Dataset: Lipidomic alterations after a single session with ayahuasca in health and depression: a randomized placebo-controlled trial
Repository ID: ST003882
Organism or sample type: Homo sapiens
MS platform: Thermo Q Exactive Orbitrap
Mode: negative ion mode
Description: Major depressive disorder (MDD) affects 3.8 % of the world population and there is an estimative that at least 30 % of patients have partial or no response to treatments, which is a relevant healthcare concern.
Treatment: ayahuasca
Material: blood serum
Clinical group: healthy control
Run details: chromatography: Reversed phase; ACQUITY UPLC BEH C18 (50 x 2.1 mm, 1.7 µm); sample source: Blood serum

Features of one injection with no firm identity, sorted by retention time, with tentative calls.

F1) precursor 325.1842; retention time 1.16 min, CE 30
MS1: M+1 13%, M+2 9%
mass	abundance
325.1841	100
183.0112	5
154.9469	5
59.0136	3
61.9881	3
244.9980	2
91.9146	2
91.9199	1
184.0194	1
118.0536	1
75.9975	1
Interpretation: Tentative composition C18H29O3S-. This scan alone may not settle the call.

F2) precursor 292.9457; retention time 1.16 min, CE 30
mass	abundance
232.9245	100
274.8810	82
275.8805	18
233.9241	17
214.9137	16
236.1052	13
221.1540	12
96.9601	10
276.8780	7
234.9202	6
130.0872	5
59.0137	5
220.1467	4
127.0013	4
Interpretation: Likely inorganic or metal-containing ion. The spectrum may be mixed.

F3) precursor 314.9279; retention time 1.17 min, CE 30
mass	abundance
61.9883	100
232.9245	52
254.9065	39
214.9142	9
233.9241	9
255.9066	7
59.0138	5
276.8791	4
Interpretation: Likely inorganic or metal-containing ion.

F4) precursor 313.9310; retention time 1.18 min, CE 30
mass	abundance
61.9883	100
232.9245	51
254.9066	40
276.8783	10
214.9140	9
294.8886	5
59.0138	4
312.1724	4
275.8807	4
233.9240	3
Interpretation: Likely inorganic or metal-containing ion.

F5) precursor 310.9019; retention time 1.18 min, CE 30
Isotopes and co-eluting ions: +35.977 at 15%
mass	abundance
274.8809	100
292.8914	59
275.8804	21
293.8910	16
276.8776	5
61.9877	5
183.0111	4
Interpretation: Likely inorganic or metal-containing ion.

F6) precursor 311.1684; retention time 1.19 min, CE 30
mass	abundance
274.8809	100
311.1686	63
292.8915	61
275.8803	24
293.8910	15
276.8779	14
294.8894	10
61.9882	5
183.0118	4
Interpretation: Ion C17H27O3S-, likely [M-H]- of C17H28O3S; structure open. Some main peaks are unassigned, so the spectrum may be mixed. The spectrum may be mixed.

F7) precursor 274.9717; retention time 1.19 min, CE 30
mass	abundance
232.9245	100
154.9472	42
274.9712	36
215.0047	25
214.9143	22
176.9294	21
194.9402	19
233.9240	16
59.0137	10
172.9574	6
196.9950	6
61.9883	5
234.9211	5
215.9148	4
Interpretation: Likely inorganic or metal-containing ion.

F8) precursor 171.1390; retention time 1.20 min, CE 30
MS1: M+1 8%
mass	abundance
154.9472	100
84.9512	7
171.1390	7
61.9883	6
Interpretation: Ion C10H19O2-, likely [M-H]- of C10H20O2; structure open. Some main peaks are unassigned, so the spectrum may be mixed.

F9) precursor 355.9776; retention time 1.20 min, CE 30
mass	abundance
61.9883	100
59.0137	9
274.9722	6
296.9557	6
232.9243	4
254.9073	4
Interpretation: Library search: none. Ranked ion formulas (unconfirmed): C13H11BrNO6- (score 0.12, explains 57%). Low-mass fragments fit 59.0137 C2H3O2-.

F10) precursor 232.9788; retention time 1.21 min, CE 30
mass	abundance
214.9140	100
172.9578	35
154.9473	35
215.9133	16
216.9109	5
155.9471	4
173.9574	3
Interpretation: Likely inorganic or metal-containing ion. The spectrum may be mixed.

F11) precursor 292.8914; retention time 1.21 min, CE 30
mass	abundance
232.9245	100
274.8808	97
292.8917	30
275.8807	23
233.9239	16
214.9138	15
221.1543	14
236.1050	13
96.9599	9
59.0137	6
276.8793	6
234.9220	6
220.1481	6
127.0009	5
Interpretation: Likely inorganic or metal-containing ion.

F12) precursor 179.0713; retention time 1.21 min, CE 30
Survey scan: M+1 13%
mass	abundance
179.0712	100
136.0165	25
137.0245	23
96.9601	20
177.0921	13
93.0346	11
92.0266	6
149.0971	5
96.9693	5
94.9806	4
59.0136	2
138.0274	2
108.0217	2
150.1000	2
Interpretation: Tentatively Propylparaben, CCCOC(=O)c1ccc(O)cc1 or a related isomer (C10H12O3, [M-H]-). Class: Benzene and substituted derivatives.
Structure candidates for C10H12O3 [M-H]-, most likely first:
- 0.46 Propylparaben, CCCOC(=O)c1ccc(O)cc1
- 0.29 Propyl 2-furanacrylate, CCCOC(=O)C=Cc1ccco1
- 0.16 Isopropylparaben, CC(C)OC(=O)c1ccc(O)cc1
- 0.09 something else
Peaks:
- 179.0712: precursor
- 137.0245: C7H5O3-
- 136.0165: C7H4O3-•
- 93.0346: C6H5O-
- 92.0266: C6H4O-•
- 59.0136: C2H3O2-

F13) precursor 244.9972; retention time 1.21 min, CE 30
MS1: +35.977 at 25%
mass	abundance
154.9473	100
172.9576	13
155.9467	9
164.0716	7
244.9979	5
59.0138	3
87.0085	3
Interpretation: Likely inorganic or metal-containing ion.

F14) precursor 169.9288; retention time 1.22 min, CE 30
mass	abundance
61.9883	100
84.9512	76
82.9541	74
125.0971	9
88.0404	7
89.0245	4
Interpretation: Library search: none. No formula scored well.

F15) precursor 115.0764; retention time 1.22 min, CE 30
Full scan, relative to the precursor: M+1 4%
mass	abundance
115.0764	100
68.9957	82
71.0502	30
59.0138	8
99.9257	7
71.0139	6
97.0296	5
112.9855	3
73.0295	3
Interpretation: Ion C6H11O2-, likely [M-H]- of C6H12O2; structure open.

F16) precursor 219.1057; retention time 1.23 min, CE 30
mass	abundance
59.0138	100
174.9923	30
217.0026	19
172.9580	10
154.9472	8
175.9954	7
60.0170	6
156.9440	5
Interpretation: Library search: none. Ranked ion formulas (unconfirmed): C10H19O3S- (score 0.08, explains 30%). Low-mass fragments fit 59.0138 C2H3O2-. The spectrum may be mixed.

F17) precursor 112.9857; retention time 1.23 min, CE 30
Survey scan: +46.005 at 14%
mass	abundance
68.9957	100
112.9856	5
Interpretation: [M-H]- of C2HF3O2, probably Trifluoroacetic acid, O=C(O)C(F)(F)F. Class: Carboxylic acids and derivatives. This scan alone may not settle the call.
Structure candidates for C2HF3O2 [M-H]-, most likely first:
- 0.77 Trifluoroacetic acid, O=C(O)C(F)(F)F
- 0.23 something else
Peaks:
- 112.9856: precursor
- 68.9957: CF3-

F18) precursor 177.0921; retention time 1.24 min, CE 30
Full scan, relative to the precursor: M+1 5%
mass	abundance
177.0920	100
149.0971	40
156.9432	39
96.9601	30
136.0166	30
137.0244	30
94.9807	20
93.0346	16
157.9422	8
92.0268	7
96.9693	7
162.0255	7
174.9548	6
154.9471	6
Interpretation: Ion C11H13O2-, likely [M-H]- of C11H14O2; structure open.

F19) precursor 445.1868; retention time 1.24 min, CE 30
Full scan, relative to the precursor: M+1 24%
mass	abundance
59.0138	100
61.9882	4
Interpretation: Tentative composition C24H29O8-.
Peaks:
- 59.0138: C2H3O2-

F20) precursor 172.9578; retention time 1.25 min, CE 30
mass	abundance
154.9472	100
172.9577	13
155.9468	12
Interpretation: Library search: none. Ranked ion formulas (unconfirmed): C5H2ClN2OS- (score 0.41, explains 56%). Precursor loses H2O to 154.9472.

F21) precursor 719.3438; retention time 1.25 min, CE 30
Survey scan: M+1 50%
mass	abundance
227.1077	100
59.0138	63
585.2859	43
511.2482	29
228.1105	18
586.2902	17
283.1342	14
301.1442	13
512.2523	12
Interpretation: [M+CH3COO]- of C39H48O9; best candidate, uncertain: CC(C)(c1ccc(OCC(O)CO)cc1)c1ccc(OCC(O)COc2ccc(C(C)(C)c3ccc(OCC(O)CO)cc3)cc2)cc1.
Structure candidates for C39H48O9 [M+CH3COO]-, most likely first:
- 0.56 CC(C)(c1ccc(OCC(O)CO)cc1)c1ccc(OCC(O)COc2ccc(C(C)(C)c3ccc(OCC(O)CO)cc3)cc2)cc1
- 0.44 something else
Peaks:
- 585.2859: C36H41O7-
- 511.2482: C33H35O5-
- 301.1442: C18H21O4-
- 283.1342: C18H19O3-
- 227.1077: C15H15O2-
- 59.0138: C2H3O2-

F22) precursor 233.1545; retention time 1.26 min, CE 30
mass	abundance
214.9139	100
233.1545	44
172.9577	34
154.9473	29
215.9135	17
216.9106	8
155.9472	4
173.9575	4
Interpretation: Likely inorganic or metal-containing ion. The spectrum may be mixed.

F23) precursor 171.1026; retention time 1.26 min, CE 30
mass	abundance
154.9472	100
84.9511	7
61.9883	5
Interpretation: Tentative composition C9H15O3-. Some main peaks are unassigned, so the spectrum may be mixed. The spectrum may be mixed.

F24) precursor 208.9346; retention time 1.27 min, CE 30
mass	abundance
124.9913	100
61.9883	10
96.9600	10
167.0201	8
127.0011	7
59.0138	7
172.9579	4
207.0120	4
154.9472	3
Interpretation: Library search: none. Ranked ion formulas (unconfirmed): C5H3Cl2N2OS- (score 0.10, explains 33%).

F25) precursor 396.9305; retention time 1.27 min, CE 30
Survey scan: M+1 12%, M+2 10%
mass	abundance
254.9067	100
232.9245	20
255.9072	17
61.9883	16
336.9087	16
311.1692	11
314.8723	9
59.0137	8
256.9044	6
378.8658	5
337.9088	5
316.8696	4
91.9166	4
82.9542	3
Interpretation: Likely inorganic or metal-containing ion.

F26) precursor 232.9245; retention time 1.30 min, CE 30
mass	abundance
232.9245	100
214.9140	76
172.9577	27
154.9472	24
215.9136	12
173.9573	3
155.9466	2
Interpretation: Likely inorganic or metal-containing ion.

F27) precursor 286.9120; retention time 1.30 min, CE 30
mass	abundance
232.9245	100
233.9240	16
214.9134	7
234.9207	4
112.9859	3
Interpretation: Likely inorganic or metal-containing ion.

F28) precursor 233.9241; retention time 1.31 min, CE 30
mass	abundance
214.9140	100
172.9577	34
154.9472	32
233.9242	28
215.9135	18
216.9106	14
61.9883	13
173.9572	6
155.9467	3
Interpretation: Likely inorganic or metal-containing ion. The spectrum may be mixed.

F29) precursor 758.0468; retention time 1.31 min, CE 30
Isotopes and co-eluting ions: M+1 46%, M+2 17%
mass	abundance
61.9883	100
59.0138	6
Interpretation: Tentative composition C35H22NO15P2-.
Peaks:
- 59.0138: C2H3O2-
